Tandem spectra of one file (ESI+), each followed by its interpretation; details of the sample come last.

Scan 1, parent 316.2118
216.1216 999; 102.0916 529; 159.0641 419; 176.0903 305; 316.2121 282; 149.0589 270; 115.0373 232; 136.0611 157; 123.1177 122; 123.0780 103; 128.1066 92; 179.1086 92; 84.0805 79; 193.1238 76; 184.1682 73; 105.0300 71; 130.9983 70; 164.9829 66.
[M+H]+ of C16H29NO5; a weak lead is COC(=O)CCC(=O)OCCN1C(C)(C)CC(O)CC1(C)C or something close to it. RT = 0.3 min.
Assigned peaks: 84.0805 C5H10N+; 102.0916 C5H12NO+; 128.1066 C7H14NO+; 136.0611 C4H10NO4+; 149.0589 C9H9O2+; 159.0641 C7H11O4+; 176.0903 C7H14NO4+; 184.1682 C11H22NO+; 216.1216 C10H18NO4+; 316.2121 C16H30NO5+ (precursor)
Chance of each structure for C16H29NO5 [M+H]+: COC(=O)CCC(=O)OCCN1C(C)(C)CC(O)CC1(C)C: 0.36; C=C(CC(=O)OC)OOCCN1C(C)(C)CC(O)CC1(C)C: 0.06; COC(=O)CCC(=O)OCCN1C(C)(C)CCC(O)C1(C)C: 0.03; not listed: 0.55

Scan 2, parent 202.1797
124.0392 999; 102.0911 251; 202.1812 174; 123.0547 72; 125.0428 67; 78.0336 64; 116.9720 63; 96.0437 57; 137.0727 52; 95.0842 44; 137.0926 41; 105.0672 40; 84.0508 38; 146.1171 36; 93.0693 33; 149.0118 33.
Ion formula probably C11H24NO2+. Much of the strong signal is not assigned to this ion. RT = 0.3 min

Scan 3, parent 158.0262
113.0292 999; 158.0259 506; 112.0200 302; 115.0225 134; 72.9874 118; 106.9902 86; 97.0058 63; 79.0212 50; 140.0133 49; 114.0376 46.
Likely Cc1ncsc1CC(=O)O (C6H7NO2S, [M+H]+). RT = 0.5 min.
Assigned peaks: 112.0200 C5H6NS+; 114.0376 C5H8NS+; 158.0259 C6H8NO2S+ (precursor)
Chance of each structure for C6H7NO2S [M+H]+: Cc1ncsc1CC(=O)O: 0.73; not listed: 0.27

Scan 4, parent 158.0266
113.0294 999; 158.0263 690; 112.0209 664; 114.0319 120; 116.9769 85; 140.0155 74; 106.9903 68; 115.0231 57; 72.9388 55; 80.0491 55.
Likely Cc1ncsc1CC(=O)O (C6H7NO2S, [M+H]+). RT = 0.5 min.
Assigned peaks: 80.0491 C5H6N+; 112.0209 C5H6NS+; 140.0155 C6H6NOS+; 158.0263 C6H8NO2S+ (precursor)
Chance of each structure for C6H7NO2S [M+H]+: Cc1ncsc1CC(=O)O: 0.74; not listed: 0.26

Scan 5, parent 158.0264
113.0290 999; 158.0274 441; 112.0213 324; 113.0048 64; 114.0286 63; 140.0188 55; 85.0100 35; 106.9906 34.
Likely Cc1ncsc1CC(=O)O (C6H7NO2S, [M+H]+). RT = 0.6 min.
Assigned peaks: 112.0213 C5H6NS+; 113.0048 C5H5OS+; 158.0274 C6H8NO2S+ (precursor)
Chance of each structure for C6H7NO2S [M+H]+: Cc1ncsc1CC(=O)O: 0.74; not listed: 0.26

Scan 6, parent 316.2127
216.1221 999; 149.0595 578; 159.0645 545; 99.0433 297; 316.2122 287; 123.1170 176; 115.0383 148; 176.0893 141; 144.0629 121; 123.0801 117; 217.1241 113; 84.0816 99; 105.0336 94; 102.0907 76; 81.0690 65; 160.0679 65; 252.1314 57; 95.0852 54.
[M+H]+ of C16H29NO5; a weak lead is COC(=O)CCC(=O)OCCN1C(C)(C)CC(O)CC1(C)C or something close to it. RT = 1.6 min.
Assigned peaks: 81.0690 C6H9+; 84.0816 C5H10N+; 95.0852 C7H11+; 99.0433 C5H7O2+; 102.0907 C5H12NO+; 105.0336 C7H5O+; 115.0383 C5H7O3+; 123.1170 C9H15+; 149.0595 C9H9O2+; 159.0645 C7H11O4+; 216.1221 C10H18NO4+; 316.2122 C16H30NO5+ (precursor)
Chance of each structure for C16H29NO5 [M+H]+: COC(=O)CCC(=O)OCCN1C(C)(C)CC(O)CC1(C)C: 0.41; C=C(CC(=O)OC)OOCCN1C(C)(C)CC(O)CC1(C)C: 0.07; COC(=O)CCC(=O)OCCN1C(C)(C)CCC(O)C1(C)C: 0.05; not listed: 0.47

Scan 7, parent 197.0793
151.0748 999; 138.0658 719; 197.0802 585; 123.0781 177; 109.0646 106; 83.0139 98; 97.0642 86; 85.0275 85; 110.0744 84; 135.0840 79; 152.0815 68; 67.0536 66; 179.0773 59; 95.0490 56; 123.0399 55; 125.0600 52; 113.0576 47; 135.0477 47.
Ion formula probably C10H13O4+. This scan alone may not settle the call. RT = 2.4 min.
Assigned peaks: 67.0536 C5H7+; 85.0275 C4H5O2+; 95.0490 C6H7O+; 97.0642 C6H9O+; 109.0646 C7H9O+; 125.0600 C7H9O2+; 151.0748 C9H11O2+; 197.0802 C10H13O4+ (precursor)

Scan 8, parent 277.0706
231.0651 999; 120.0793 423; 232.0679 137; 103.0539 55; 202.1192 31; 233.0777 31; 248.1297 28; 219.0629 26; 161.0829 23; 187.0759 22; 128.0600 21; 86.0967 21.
Neutral losses: CH2O2 to 231.0651. By mass alone: 103.0539 C8H7+. No formula scored well. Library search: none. RT = 2.7 min

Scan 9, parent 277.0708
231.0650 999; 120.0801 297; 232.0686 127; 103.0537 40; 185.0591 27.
Neutral losses: CH2O2 to 231.0650. By mass alone: 120.0801 C8H10N+. Often a marker: 120.0801 (phenylalanine immonium); isomers are possible. No formula scored well. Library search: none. RT = 2.7 min

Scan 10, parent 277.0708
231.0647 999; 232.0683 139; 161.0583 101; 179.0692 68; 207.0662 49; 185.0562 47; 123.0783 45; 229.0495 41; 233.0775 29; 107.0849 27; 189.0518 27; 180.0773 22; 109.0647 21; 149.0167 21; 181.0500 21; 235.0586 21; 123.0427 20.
Likely formula C14H12O6 ([M+H]+, ion C14H13O6+). RT = 2.8 min.
Assigned peaks: 161.0583 C10H9O2+; 179.0692 C10H11O3+; 229.0495 C13H9O4+; 231.0647 C13H11O4+

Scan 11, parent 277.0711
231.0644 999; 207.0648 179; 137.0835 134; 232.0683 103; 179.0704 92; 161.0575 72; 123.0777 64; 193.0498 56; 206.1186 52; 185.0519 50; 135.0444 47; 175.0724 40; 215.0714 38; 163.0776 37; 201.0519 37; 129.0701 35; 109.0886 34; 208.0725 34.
Ion formula probably C14H13O6+. RT = 2.8 min.
Assigned peaks: 135.0444 C8H7O2+; 179.0704 C10H11O3+; 193.0498 C10H9O4+; 207.0648 C11H11O4+; 231.0644 C13H11O4+

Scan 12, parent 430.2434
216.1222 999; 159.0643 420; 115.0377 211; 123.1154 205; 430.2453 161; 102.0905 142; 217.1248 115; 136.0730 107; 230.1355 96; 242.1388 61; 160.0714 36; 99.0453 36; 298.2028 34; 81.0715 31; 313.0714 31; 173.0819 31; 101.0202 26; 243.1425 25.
Likely COC(=O)CCC(=O)OCCN1C(C)(C)CC(OC(=O)CCC(=O)OC)CC1(C)C (C21H35NO8, [M+H]+). Likely class: Carboxylic acids and derivatives. RT = 2.8 min.
Assigned peaks: 102.0905 C5H12NO+; 115.0377 C5H7O3+ (piece *C(=O)CCC(=O)OC); 123.1154 C9H15+; 159.0643 C7H11O4+ (piece *CCOC(=O)CCC(=O)OC); 216.1222 C10H18NO4+; 242.1388 C12H20NO4+; 430.2453 C21H36NO8+ (precursor)
Chance of each structure for C21H35NO8 [M+H]+: COC(=O)CCC(=O)OCCN1C(C)(C)CC(OC(=O)CCC(=O)OC)CC1(C)C: 0.77; not listed: 0.23

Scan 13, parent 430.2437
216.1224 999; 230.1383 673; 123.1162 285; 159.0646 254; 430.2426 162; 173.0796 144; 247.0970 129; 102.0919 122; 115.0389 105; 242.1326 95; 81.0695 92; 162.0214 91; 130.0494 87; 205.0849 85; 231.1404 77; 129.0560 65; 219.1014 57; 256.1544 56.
Likely formula C21H35NO8 ([M+H]+, ion C21H36NO8+). This scan alone may not settle the call. RT = 2.9 min.
Assigned peaks: 81.0695 C6H9+; 102.0919 C5H12NO+; 115.0389 C5H7O3+; 123.1162 C9H15+; 130.0494 C5H8NO3+; 159.0646 C7H11O4+; 173.0796 C8H13O4+; 205.0849 C12H13O3+; 216.1224 C10H18NO4+; 219.1014 C13H15O3+; 230.1383 C11H20NO4+; 256.1544 C13H22NO4+; 430.2426 C21H36NO8+ (precursor)
Chance of each structure for C21H35NO8 [M+H]+: COC(=O)CCC(=O)OCCN1C(C)(C)CC(OC(=O)CCC(=O)OC)CC1(C)C: 0.35; not listed: 0.65

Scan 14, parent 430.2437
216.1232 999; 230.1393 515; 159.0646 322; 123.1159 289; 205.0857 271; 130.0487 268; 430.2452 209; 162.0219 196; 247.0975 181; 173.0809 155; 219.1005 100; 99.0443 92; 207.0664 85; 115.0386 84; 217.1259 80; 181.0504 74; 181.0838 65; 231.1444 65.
Likely formula C21H35NO8 ([M+H]+, ion C21H36NO8+). This scan alone may not settle the call. RT = 2.9 min.
Assigned peaks: 99.0443 C5H7O2+; 115.0386 C5H7O3+; 123.1159 C9H15+; 130.0487 C5H8NO3+; 159.0646 C7H11O4+; 173.0809 C8H13O4+; 205.0857 C12H13O3+; 216.1232 C10H18NO4+; 219.1005 C13H15O3+; 230.1393 C11H20NO4+; 430.2452 C21H36NO8+ (precursor)
Chance of each structure for C21H35NO8 [M+H]+: COC(=O)CCC(=O)OCCN1C(C)(C)CC(OC(=O)CCC(=O)OC)CC1(C)C: 0.35; not listed: 0.65

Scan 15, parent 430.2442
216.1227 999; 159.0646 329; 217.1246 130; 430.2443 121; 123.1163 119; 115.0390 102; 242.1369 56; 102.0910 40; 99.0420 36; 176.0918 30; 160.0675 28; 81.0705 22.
Likely COC(=O)CCC(=O)OCCN1C(C)(C)CC(OC(=O)CCC(=O)OC)CC1(C)C (C21H35NO8, [M+H]+). Likely class: Carboxylic acids and derivatives. RT = 2.9 min.
Assigned peaks: 102.0910 C5H12NO+; 115.0390 C5H7O3+ (piece *C(=O)CCC(=O)OC); 123.1163 C9H15+; 159.0646 C7H11O4+ (piece *CCOC(=O)CCC(=O)OC); 216.1227 C10H18NO4+; 242.1369 C12H20NO4+; 430.2443 C21H36NO8+ (precursor)
Chance of each structure for C21H35NO8 [M+H]+: COC(=O)CCC(=O)OCCN1C(C)(C)CC(OC(=O)CCC(=O)OC)CC1(C)C: 0.78; not listed: 0.22

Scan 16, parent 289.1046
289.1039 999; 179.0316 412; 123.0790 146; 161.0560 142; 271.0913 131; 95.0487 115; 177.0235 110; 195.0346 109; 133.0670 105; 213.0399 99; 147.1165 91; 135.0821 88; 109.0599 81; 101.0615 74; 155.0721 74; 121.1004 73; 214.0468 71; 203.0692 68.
Ion formula probably C14H18NaO5+. RT = 3.1 min.
Assigned peaks: 95.0487 C6H7O+; 121.1004 C9H13+; 147.1165 C11H15+; 161.0560 C8H10NaO2+; 179.0316 C7H8NaO4+; 203.0692 C12H11O3+; 271.0913 C14H16NaO4+; 289.1039 C14H18NaO5+ (precursor)

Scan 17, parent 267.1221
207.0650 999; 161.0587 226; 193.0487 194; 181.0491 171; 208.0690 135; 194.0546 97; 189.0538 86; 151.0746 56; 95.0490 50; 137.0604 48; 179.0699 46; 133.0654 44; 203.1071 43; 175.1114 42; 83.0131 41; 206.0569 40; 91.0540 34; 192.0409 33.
Ion formula probably C14H19O5+. This ion alone may not settle the call. RT = 3.2 min.
Assigned peaks: 83.0131 C4H3O2+; 95.0490 C6H7O+; 133.0654 C9H9O+; 151.0746 C9H11O2+; 161.0587 C10H9O2+; 175.1114 C12H15O+; 179.0699 C10H11O3+; 181.0491 C9H9O4+; 189.0538 C11H9O3+; 193.0487 C10H9O4+; 203.1071 C13H15O2+; 207.0650 C11H11O4+

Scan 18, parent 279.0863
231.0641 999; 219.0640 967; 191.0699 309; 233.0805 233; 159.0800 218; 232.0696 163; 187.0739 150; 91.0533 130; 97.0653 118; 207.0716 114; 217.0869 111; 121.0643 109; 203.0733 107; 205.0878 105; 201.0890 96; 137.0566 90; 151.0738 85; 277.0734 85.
Likely formula C14H14O6 ([M+H]+, ion C14H15O6+). RT = 3.3 min.
Assigned peaks: 91.0533 C7H7+; 97.0653 C6H9O+; 121.0643 C8H9O+; 151.0738 C9H11O2+; 159.0800 C11H11O+; 187.0739 C12H11O2+; 191.0699 C11H11O3+; 201.0890 C13H13O2+; 219.0640 C12H11O4+; 231.0641 C13H11O4+; 233.0805 C13H13O4+

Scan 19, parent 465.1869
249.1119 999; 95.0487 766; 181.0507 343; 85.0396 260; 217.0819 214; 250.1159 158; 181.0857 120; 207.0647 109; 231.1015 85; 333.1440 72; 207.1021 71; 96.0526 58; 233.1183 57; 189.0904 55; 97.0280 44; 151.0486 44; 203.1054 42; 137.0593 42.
By mass alone: 85.0396 C3H5N2O+. Candidate ion formulas, none certain: C22H29N2O9+ (score 0.16, explains 94%). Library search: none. RT = 3.3 min

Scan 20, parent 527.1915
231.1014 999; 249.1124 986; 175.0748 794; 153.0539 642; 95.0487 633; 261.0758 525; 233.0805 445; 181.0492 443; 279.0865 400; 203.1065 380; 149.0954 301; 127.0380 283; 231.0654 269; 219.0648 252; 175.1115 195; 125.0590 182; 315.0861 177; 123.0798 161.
Candidate ion formulas, none certain: C28H31O10+ (score 0.34, explains 100%). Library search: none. RT = 3.5 min

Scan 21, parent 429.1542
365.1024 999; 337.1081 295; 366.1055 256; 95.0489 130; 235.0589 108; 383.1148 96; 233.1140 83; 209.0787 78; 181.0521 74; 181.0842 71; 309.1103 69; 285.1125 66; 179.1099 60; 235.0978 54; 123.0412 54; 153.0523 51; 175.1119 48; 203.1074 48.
Ion formula probably C23H25O8+. RT = 3.6 min.
Assigned peaks: 95.0489 C6H7O+; 175.1119 C12H15O+; 181.0842 C10H13O3+; 203.1074 C13H15O2+; 209.0787 C11H13O4+; 235.0589 C12H11O5+; 285.1125 C17H17O4+; 309.1103 C19H17O4+; 337.1081 C20H17O5+; 365.1024 C21H17O6+

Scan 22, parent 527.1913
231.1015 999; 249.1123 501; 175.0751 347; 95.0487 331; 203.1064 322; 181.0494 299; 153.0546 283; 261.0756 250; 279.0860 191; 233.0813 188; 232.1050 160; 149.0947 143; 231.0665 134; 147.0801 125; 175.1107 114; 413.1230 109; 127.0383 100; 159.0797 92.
Candidate ion formulas, none certain: C29H27N4O6+ (score 0.08, explains 100%). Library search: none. RT = 3.6 min

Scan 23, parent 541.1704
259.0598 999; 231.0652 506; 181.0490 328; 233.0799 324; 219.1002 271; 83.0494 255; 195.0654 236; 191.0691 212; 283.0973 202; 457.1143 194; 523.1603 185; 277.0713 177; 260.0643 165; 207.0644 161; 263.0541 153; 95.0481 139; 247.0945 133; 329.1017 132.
Ion formula probably C28H29O11+. RT = 3.6 min.
Assigned peaks: 83.0494 C5H7O+; 95.0481 C6H7O+; 181.0490 C9H9O4+; 191.0691 C11H11O3+; 195.0654 C10H11O4+; 207.0644 C11H11O4+; 219.1002 C13H15O3+; 231.0652 C13H11O4+; 233.0799 C13H13O4+; 247.0945 C14H15O4+; 259.0598 C14H11O5+; 263.0541 C13H11O6+; 277.0713 C14H13O6+; 283.0973 C17H15O4+; 329.1017 C18H17O6+; 457.1143 C23H21O10+; 523.1603 C28H27O10+

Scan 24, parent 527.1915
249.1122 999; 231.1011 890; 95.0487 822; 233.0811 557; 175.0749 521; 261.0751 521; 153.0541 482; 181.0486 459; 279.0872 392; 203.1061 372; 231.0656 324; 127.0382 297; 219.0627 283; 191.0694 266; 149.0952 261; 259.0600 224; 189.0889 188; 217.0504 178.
Candidate ion formulas, none certain: C28H31O10+ (score 0.40, explains 97%). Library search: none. RT = 3.6 min

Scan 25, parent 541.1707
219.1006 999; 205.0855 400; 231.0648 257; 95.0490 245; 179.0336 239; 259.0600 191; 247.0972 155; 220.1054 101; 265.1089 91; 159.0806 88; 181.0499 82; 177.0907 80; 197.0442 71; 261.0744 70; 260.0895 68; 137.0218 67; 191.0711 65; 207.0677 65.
Ion formula probably C28H29O11+. RT = 3.6 min.
Assigned peaks: 95.0490 C6H7O+; 137.0218 C7H5O3+; 159.0806 C11H11O+; 177.0907 C11H13O2+; 179.0336 C9H7O4+; 181.0499 C9H9O4+; 191.0711 C11H11O3+; 197.0442 C9H9O5+; 205.0855 C12H13O3+; 219.1006 C13H15O3+; 231.0648 C13H11O4+; 247.0972 C14H15O4+; 259.0600 C14H11O5+; 261.0744 C14H13O5+

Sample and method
Organism: Paraphoma fimeti
MS platform: impact HD
Preparation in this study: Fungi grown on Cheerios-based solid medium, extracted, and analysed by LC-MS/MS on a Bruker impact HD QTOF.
Study design: Diverse fungal isolates were grown on a Cheerios-based medium and their extracts profiled by LC-MS/MS for GNPS molecular networking. Runs include fungal samples, medium controls, blanks and pooled QC.
Sample: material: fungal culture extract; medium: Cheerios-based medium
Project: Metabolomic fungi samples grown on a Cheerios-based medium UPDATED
